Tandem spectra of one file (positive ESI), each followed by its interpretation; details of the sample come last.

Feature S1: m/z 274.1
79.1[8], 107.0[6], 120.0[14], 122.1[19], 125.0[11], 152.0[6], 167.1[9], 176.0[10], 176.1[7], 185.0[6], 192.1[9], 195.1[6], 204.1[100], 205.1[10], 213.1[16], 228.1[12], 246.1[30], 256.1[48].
C15H16NO4+; most likely C15H15NO4 as [M+H]+. No structure assigned. (p = 0.76). tR 2.5 min.

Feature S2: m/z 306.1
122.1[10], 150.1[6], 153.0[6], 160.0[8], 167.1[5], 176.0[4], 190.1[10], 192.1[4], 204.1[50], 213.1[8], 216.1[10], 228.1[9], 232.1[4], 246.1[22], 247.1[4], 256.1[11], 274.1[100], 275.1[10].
Best ion formula, uncertain: C16H20NO5+. (p = 0.54). tR 2.7 min.

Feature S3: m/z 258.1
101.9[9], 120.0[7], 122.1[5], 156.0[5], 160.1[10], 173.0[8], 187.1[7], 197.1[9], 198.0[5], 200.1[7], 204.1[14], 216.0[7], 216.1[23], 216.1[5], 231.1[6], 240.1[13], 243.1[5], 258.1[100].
Tentatively Haplamine, COc1ccc2[nH]c(=O)c3c(c2c1)OC(C)(C)C=C3 or a related isomer (C15H15NO3, [M+H]+). (p = 0.59). tR 3.2 min.
Possible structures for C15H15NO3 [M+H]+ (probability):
  Haplamine, COc1ccc2[nH]c(=O)c3c(c2c1)OC(C)(C)C=C3, p=0.45
  8-methoxy-2,2-dimethylpyrano[3,2-c]quinolin-5-ol, COc1ccc2c3c(c(=O)[nH]c2c1)C=CC(C)(C)O3, p=0.20
  COc1cccc2c3c(c(O)nc12)C=CC(C)(C)O3, p=0.04
  other, p=0.31

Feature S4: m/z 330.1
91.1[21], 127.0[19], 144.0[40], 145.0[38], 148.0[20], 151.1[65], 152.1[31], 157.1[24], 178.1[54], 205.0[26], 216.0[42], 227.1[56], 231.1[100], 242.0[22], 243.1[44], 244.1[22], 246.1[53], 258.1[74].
Best ion formula, uncertain: C18H20NO5+. (p = 0.89). tR 3.2 min.
Possible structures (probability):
  Evoxine, COc1c2ccoc2nc2c(OC)c(OCC(O)C(C)(C)O)ccc12 as [M+H-H2O]+, p=0.30
  C=C(C)C(O)COc1ccc2c(OC)c3ccoc3nc2c1OC as [M+H]+, p=0.12
  COc1c2ccoc2nc2c(OC)c(OCC3OC3(C)C)ccc12 as [M+H]+, p=0.07
  other, p=0.51

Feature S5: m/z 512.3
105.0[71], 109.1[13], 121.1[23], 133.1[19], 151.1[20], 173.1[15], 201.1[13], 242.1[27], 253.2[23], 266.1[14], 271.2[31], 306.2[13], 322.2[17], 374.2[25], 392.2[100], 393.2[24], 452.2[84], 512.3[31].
Best ion formula, uncertain: C29H38NO7+. (p = 0.79). tR 3.6 min.
Possible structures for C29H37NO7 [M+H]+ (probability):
  CC(=O)OC(CCC1(C)OC1COc1ccc(CCNC(=O)c2ccccc2)cc1)C(C)(C)OC(C)=O, p=0.15
  CC(=O)OC(CC(O)C(C)(C)OC(C)=O)C(C)=CCOc1ccc(CCNC(=O)c2ccccc2)cc1 (in silico), p=0.03
  other, p=0.82

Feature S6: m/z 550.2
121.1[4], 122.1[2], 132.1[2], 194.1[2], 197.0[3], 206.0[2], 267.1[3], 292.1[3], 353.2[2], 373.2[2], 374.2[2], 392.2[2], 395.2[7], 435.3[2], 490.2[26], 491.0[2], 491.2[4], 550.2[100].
Best ion formula, uncertain: C29H37KNO7+. Another ion of the same compound would help confirm this. (p = 0.72). tR 3.7 min.

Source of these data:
Acquired on: Maxis II HD Bruker q-TOF
Study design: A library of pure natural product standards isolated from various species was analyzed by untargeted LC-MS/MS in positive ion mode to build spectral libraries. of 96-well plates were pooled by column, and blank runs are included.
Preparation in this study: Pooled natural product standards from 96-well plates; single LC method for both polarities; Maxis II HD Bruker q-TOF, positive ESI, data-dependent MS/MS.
Sample metadata: run type: standard
Project: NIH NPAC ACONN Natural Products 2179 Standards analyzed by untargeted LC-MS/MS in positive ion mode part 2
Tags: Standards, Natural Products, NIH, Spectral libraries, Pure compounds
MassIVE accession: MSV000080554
